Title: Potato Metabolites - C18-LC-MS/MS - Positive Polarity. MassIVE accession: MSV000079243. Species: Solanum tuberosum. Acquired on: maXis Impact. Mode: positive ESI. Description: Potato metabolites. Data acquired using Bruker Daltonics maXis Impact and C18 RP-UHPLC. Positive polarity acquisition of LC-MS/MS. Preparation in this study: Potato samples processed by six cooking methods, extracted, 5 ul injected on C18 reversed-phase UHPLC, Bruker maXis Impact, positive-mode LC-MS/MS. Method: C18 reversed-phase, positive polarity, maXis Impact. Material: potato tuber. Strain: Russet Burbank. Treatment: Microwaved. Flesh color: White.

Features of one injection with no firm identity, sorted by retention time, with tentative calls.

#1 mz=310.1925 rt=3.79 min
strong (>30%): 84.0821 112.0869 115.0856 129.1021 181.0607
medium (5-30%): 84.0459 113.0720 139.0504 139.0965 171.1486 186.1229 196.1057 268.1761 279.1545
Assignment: Fragments with one fitting formula: 115.0856 C5H11N2O+, 113.0720 C5H9N2O+.

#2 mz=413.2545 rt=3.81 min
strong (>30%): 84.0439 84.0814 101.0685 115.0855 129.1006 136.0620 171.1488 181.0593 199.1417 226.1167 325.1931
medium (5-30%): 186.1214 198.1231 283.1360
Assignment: Fragments with one fitting formula: 115.0855 C5H11N2O+, 84.0814 C5H10N+. Often a marker: 84.0814 (lysine or pipecolate immonium); isomers are possible.

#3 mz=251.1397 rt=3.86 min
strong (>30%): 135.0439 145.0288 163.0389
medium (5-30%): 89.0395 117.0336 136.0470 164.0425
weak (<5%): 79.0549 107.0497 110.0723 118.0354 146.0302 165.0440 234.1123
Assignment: [M+H]+ of C13H18N2O3, probably Caffeoyl putrescin, NCCCCNC(=O)C=Cc1ccc(O)c(O)c1. Class: Cinnamic acids and derivatives.
Candidates for C13H18N2O3 [M+H]+, with the chance of each: Caffeoyl putrescin, NCCCCNC(=O)C=Cc1ccc(O)c(O)c1 (0.88) | not listed (0.12)
Peak assignments: m/z 89.0395 C7H5+ | m/z 107.0497 C7H7O+ | m/z 117.0336 C8H5O+ | m/z 135.0439 C8H7O2+ from *C=Cc1ccc(O)c(O)c1 | m/z 163.0389 C9H7O3+ caffeoyl acylium

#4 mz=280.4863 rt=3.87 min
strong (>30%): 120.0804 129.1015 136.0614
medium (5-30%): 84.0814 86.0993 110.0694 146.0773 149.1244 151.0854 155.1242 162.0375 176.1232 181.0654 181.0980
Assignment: Unknown.

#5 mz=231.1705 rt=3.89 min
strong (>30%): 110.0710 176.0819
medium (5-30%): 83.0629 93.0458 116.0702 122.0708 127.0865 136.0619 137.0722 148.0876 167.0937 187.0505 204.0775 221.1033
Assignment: Tentative composition C11H23N2O3+. This scan alone may not settle the call. Some main peaks are unassigned, so the spectrum may be mixed.

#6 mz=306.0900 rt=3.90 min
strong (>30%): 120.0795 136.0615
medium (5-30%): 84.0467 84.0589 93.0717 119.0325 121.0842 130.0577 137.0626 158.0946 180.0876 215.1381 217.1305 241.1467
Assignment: Losses from the precursor: C6H8O6 to 130.0577.

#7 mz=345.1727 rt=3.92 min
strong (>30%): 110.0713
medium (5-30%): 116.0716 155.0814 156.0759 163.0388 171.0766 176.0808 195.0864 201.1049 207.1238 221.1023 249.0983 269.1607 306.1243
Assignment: Fragments with one fitting formula: 116.0716 C5H10NO2+.

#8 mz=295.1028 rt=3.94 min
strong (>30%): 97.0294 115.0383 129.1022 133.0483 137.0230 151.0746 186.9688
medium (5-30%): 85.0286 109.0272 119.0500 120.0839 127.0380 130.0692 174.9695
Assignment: Ranked ion formulas (unconfirmed): C12H15N4O5+ (score 0.15, explains 66%). Losses from the precursor: C6H12O6 to 115.0383. Fragments with one fitting formula: 97.0294 C5H5O2+, 85.0286 C4H5O2+.

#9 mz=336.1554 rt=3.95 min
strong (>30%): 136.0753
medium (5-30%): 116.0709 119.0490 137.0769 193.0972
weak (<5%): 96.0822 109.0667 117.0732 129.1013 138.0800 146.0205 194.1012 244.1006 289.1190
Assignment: [M+H]+ of C16H21N3O5; a weak lead is Gly-Tyr-Pro, NCC(=O)NC(Cc1ccc(O)cc1)C(=O)N1CCCC1C(=O)O or something close to it. Class: Carboxylic acids and derivatives.
Candidates for C16H21N3O5 [M+H]+, with the chance of each: Gly-Tyr-Pro, NCC(=O)NC(Cc1ccc(O)cc1)C(=O)N1CCCC1C(=O)O (0.43) | Tyr-Gly-Pro, NC(Cc1ccc(O)cc1)C(=O)NCC(=O)N1CCCC1C(=O)O (0.05) | not listed (0.52)
Peak assignments: m/z 116.0709 C5H10NO2+ | m/z 119.0490 C8H7O+ | m/z 136.0753 C8H10NO+ | m/z 193.0972 C10H13N2O2+

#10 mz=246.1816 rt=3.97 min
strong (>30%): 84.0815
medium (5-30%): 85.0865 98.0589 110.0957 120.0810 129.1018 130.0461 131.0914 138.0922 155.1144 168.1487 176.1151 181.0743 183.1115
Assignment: [M+H]+ of C11H23N3O3; a weak lead is Lysylvaline, CC(C)C(NC(=O)C(N)CCCCN)C(=O)O or something close to it. This scan alone may not settle the call.
Candidates for C11H23N3O3 [M+H]+, with the chance of each: Lysylvaline, CC(C)C(NC(=O)C(N)CCCCN)C(=O)O (0.28) | Valyllysine, CC(C)C(N)C(=O)NC(CCCCN)C(=O)O (0.12) | not listed (0.60)
Peak assignments: m/z 84.0815 C5H10N+ | m/z 98.0589 C5H8NO+ | m/z 110.0957 C7H12N+ | m/z 138.0922 C8H12NO+ | m/z 168.1487 C9H18N3+ | m/z 183.1115 C9H15N2O2+

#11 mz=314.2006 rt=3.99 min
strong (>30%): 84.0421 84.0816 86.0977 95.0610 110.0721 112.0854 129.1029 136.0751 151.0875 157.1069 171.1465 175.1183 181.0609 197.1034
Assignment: Fragments with one fitting formula: 95.0610 C5H7N2+, 86.0977 C5H12N+, 84.0816 C5H10N+. Often a marker: 86.0977 (leucine or isoleucine immonium), 84.0816 (lysine or pipecolate immonium); isomers are possible.

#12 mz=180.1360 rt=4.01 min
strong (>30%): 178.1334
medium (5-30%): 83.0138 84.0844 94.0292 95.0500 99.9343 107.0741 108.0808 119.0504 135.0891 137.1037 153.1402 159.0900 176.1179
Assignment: Fragments with one fitting formula: 108.0808 C7H10N+.

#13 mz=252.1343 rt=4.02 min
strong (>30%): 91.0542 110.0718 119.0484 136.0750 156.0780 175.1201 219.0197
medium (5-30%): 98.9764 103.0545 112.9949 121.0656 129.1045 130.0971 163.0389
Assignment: Ranked ion formulas (unconfirmed): C12H18N3O3+ (score 0.23, explains 64%). Fragments with one fitting formula: 121.0656 C8H9O+, 103.0545 C8H7+, 91.0542 C7H7+. Often a marker: 91.0542 (benzyl or tropylium); isomers are possible.

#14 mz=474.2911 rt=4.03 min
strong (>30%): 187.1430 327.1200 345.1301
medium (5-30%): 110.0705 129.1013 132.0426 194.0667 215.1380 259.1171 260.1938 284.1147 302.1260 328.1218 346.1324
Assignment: Composition C21H40N5O7+; not identified further. This scan alone may not settle the call.

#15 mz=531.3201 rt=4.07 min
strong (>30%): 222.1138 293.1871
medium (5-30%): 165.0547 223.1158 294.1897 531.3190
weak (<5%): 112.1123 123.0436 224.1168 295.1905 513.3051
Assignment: [M+H]+ of C28H42N4O6, probably Kukoamine A, O=C(CCc1ccc(O)c(O)c1)NCCCNCCCCNCCCNC(=O)CCc1ccc(O)c(O)c1. Class: Phenols.
Candidates for C28H42N4O6 [M+H]+, with the chance of each: Kukoamine A, O=C(CCc1ccc(O)c(O)c1)NCCCNCCCCNCCCNC(=O)CCc1ccc(O)c(O)c1 (0.80) | Kukoamine B, NCCCN(CCCCNCCCNC(=O)CCc1ccc(O)c(O)c1)C(=O)CCc1ccc(O)c(O)c1 (0.14) | not listed (0.06)
Peak assignments: m/z 123.0436 C7H7O2+ from *Cc1ccc(O)c(O)c1 | m/z 165.0547 C9H9O3+ from *C(=O)CCc1ccc(O)c(O)c1 | m/z 222.1138 C12H16NO3+ from *CCCNC(=O)CCc1ccc(O)c(O)c1 | m/z 293.1871 C16H25N2O3+ from *CCCCNCCCNC(=O)CCc1ccc(O)c(O)c1 | m/z 531.3190 C28H43N4O6+ (precursor)

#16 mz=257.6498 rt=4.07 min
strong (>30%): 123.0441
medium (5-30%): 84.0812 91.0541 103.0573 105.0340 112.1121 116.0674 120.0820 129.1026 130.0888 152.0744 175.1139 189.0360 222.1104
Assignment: No confident match or formula.

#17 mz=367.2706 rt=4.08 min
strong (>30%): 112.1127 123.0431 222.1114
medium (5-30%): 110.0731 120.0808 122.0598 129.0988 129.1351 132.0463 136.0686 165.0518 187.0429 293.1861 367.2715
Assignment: Likely formula C19H34N4O3 ([M+H]+, ion C19H35N4O3+).
Candidates for C19H34N4O3 [M+H]+, with the chance of each: NCCCNCCCCNCCCNC(=O)CCc1ccc(O)c(O)c1 (0.39) | NCCCNCCCCN(CCCN)C(=O)CCc1ccc(O)c(O)c1 (0.25) | not listed (0.36)
Peak assignments: m/z 112.1127 C7H14N+ | m/z 122.0598 C7H8NO+ | m/z 293.1861 C16H25N2O3+ | m/z 367.2715 C19H35N4O3+ (precursor)

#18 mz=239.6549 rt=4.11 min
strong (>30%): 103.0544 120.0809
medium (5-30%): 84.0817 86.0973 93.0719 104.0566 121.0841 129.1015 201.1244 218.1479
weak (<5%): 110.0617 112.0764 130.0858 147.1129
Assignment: Unassigned.

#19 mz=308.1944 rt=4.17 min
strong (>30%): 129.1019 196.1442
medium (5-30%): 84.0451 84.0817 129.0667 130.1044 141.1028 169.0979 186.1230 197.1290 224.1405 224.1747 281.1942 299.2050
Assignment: Fragments with one fitting formula: 84.0817 C5H10N+, 84.0451 C4H6NO+. Often a marker: 84.0817 (lysine or pipecolate immonium); isomers are possible.

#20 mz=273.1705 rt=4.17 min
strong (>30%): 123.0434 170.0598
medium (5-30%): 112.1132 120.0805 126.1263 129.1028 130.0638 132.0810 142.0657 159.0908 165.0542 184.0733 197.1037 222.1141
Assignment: Ranked ion formulas (unconfirmed): C15H21N4O+ (score 0.67, explains 68%). If right, neutral C15H20N4O, [M+H]+. Under C15H21N4O+: assigned ions: 170.0598 C11H8NO+, 159.0908 C10H11N2+, 142.0657 C10H8N+, 132.0810 C9H10N+, 112.1132 C7H14N+.

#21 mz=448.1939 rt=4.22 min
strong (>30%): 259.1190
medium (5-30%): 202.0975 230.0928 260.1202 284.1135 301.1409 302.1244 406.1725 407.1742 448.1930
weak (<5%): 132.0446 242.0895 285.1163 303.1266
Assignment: [M+H]+ of C19H25N7O6; best candidate, uncertain: NC1=NC2NCC(CNc3ccc(C(=O)NC(CCC(=O)O)C(=O)O)cc3)NC2C(=O)N1.
Candidates for C19H25N7O6 [M+H]+, with the chance of each: NC1=NC2NCC(CNc3ccc(C(=O)NC(CCC(=O)O)C(=O)O)cc3)NC2C(=O)N1 (0.57) | not listed (0.43)
Peak assignments: m/z 202.0975 C11H12N3O+ | m/z 230.0928 C12H12N3O2+ | m/z 242.0895 C8H12N5O4+ | m/z 302.1244 C14H16N5O3+ | m/z 406.1725 C18H24N5O6+ | m/z 448.1930 C19H26N7O6+ (precursor)

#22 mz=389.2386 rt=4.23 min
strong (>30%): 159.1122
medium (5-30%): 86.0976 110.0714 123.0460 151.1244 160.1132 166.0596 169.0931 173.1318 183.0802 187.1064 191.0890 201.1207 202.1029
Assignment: Likely formula C17H32N4O6 ([M+H]+, ion C17H33N4O6+). This scan alone may not settle the call.
Candidates for C17H32N4O6 [M+H]+, with the chance of each: CCC(C)C(NC(=O)C(N)CO)C(=O)NC(C(=O)NC(C)C(=O)O)C(C)C (0.08) | CC(C)CC(N)C(=O)NC(CO)C(=O)NC(C(=O)NC(C)C(=O)O)C(C)C (in silico) (0.04) | not listed (0.88)
Peak assignments: m/z 86.0976 C5H12N+ | m/z 110.0714 C5H8N3+ | m/z 159.1122 C7H15N2O2+ | m/z 173.1318 C13H17+ | m/z 183.0802 C13H11O+

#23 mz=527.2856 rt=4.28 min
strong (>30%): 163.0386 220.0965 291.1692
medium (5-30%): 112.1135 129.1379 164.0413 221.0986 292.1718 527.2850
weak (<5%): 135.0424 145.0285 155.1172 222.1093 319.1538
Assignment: [M+H]+ of C28H38N4O6; best candidate, uncertain: O=C(C=Cc1ccc(O)c(O)c1)NCCCNCCCCNCCCNC(=O)C=Cc1ccc(O)c(O)c1. Class: Cinnamic acids and derivatives.
Candidates for C28H38N4O6 [M+H]+, with the chance of each: O=C(C=Cc1ccc(O)c(O)c1)NCCCNCCCCNCCCNC(=O)C=Cc1ccc(O)c(O)c1 (0.63) | NCCCNCCCCN(CCCNC(=O)C=Cc1ccc(O)c(O)c1)C(=O)C=Cc1ccc(O)c(O)c1 (0.04) | NCCCN(CCCCN(CCCN)C(=O)C=Cc1ccc(O)c(O)c1)C(=O)C=Cc1ccc(O)c(O)c1 (0.04) | not listed (0.29)
Peak assignments: m/z 129.1379 C7H17N2+ | m/z 155.1172 C8H15N2O+ | m/z 163.0386 C9H7O3+ | m/z 220.0965 C12H14NO3+ | m/z 291.1692 C16H23N2O3+ | m/z 527.2850 C28H39N4O6+ (precursor)

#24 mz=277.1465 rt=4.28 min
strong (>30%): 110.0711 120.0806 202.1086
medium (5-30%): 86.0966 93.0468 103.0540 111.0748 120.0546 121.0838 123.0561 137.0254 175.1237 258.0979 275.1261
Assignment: Fragments with one fitting formula: 103.0540 C8H7+, 86.0966 C5H12N+.

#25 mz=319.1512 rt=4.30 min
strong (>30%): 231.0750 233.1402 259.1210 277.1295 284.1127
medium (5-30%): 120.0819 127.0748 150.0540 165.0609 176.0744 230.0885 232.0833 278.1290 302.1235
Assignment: Likely formula C14H18N6O3 ([M+H]+, ion C14H19N6O3+). This scan alone may not settle the call.
Peak assignments: m/z 127.0748 C7H11O2+ | m/z 232.0833 C10H10N5O2+ | m/z 233.1402 C12H17N4O+ | m/z 259.1210 C13H15N4O2+ | m/z 277.1295 C13H17N4O3+ | m/z 284.1127 C14H14N5O2+ | m/z 302.1235 C14H16N5O3+

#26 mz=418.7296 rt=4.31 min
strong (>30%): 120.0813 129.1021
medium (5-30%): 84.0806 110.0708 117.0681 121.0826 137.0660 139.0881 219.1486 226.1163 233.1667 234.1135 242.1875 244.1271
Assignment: Fragments with one fitting formula: 84.0806 C5H10N+. Often a marker: 84.0806 (lysine or pipecolate immonium); isomers are possible.

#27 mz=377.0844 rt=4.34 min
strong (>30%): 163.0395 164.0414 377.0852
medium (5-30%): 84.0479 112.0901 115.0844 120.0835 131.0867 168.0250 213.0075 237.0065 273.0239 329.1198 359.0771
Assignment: Tentative composition C16H18NaO9+. This scan alone may not settle the call.

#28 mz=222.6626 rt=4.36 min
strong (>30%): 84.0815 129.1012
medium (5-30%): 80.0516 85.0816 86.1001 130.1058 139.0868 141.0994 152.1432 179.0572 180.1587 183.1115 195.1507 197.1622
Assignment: No confident match or formula.

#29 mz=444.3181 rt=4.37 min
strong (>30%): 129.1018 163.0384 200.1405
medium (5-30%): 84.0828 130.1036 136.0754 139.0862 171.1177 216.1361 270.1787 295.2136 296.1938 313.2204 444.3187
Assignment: Likely formula C21H41N5O5 ([M+H]+, ion C21H42N5O5+). This scan alone may not settle the call.
Peak assignments: m/z 136.0754 C8H10NO+ | m/z 139.0862 C7H11N2O+ | m/z 163.0384 C9H7O3+ | m/z 171.1177 C13H15+ | m/z 200.1405 C9H18N3O2+ | m/z 270.1787 C8H24N5O5+ | m/z 295.2136 C15H27N4O2+ | m/z 296.1938 C10H26N5O5+ | m/z 444.3187 C21H42N5O5+ (precursor)
